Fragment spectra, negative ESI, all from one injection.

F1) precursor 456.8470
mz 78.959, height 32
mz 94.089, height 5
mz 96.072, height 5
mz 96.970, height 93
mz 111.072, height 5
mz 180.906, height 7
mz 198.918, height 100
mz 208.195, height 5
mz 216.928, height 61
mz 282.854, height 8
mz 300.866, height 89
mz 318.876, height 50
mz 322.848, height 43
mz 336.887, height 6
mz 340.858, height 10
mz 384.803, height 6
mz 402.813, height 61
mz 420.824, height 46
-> Likely inorganic or metal-containing ion. (p = 0.80).

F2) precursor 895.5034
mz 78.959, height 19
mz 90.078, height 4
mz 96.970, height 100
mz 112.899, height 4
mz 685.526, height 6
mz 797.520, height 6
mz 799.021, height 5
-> Likely salt cluster ion: C2H7NO8Cl11P2Na12-. (p = 0.53).

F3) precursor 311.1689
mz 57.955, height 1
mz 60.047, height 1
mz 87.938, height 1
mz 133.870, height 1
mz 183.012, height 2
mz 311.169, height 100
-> Tentatively C11-LAS, CCCCCCC(CCCC)c1ccc(S(=O)(=O)O)cc1 or a related isomer (C17H28O3S, [M-H]-).

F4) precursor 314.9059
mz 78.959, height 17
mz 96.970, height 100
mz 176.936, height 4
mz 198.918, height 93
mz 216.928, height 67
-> Likely inorganic or metal-containing ion. (p = 0.80).

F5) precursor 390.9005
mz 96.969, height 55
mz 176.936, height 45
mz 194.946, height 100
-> Likely inorganic or metal-containing ion. (p = 0.80).

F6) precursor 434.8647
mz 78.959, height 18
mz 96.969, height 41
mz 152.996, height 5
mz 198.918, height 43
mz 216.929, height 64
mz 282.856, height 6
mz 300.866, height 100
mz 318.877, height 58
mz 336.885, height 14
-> Likely inorganic or metal-containing ion. (p = 0.80).

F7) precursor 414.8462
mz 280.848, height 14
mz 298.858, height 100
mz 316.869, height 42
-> Likely inorganic or metal-containing ion. (p = 0.80).

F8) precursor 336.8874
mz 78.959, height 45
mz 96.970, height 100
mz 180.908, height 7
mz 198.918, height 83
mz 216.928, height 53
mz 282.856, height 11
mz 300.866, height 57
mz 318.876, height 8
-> Likely inorganic or metal-containing ion. (p = 0.80).

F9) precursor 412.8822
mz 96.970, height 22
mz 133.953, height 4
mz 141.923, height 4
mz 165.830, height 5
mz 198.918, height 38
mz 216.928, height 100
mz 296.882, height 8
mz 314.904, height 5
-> Likely inorganic or metal-containing ion. (p = 0.80).

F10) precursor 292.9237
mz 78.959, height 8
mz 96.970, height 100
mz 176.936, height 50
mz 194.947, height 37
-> Likely inorganic or metal-containing ion. (p = 0.80).

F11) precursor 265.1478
mz 96.960, height 29, ion HO4S-
mz 104.976, height 1
mz 195.037, height 1
mz 219.096, height 1
mz 265.148, height 100, ion C12H25O4S- (precursor)
-> Tentative composition C12H25O4S-. (p = 0.54).
Structure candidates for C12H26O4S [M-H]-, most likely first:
- Dodecyl sulfate, CCCCCCCCCCCCOS(=O)(=O)O 30%
- other 70%

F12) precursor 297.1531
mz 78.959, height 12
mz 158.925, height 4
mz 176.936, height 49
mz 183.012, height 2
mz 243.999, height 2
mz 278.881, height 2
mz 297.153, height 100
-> Likely inorganic or metal-containing ion. (p = 0.80).

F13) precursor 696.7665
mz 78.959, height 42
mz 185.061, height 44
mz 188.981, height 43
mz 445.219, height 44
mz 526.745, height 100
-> Likely inorganic or metal-containing ion. (p = 0.65).

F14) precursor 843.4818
mz 96.960, height 44
mz 178.183, height 10
mz 242.069, height 9
mz 250.747, height 12
mz 253.216, height 78
mz 255.233, height 12, ion C16H31O2-
mz 281.249, height 100, ion C18H33O2-
mz 334.181, height 12
mz 339.054, height 11, ion C16H17ClO4P-
mz 351.894, height 13
mz 390.065, height 10
mz 745.506, height 45, ion C41H74ClO9-
-> Probably PI 32:1, C41H77O13P, as [M+Cl]-. Another ion of the same compound would help confirm this. (p = 0.89).

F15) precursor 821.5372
mz 60.085, height 5
mz 63.085, height 5
mz 96.969, height 7, ion H2O4P-
mz 252.797, height 7
mz 256.833, height 8
mz 281.249, height 32, ion C18H33O2-
mz 282.253, height 9
mz 305.249, height 100, ion C20H33O2-
mz 589.592, height 7
mz 821.532, height 9, ion C46H78O10P- (precursor)
-> Tentative composition C46H78O10P-.

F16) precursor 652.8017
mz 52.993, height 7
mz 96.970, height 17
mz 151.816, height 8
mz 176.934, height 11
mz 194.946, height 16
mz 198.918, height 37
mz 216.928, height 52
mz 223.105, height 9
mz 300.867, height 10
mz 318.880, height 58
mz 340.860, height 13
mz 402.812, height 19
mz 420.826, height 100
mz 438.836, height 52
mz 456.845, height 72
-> Likely inorganic or metal-containing ion. (p = 0.80).

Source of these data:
Species: Homo sapiens
MS platform: Thermo Q Exactive Orbitrap
Method: negative polarity, reversed-phase C18
Material: LNCaP AI cells
Extract: butanol-methanol (1:1)
Strain: LNCaP AI
This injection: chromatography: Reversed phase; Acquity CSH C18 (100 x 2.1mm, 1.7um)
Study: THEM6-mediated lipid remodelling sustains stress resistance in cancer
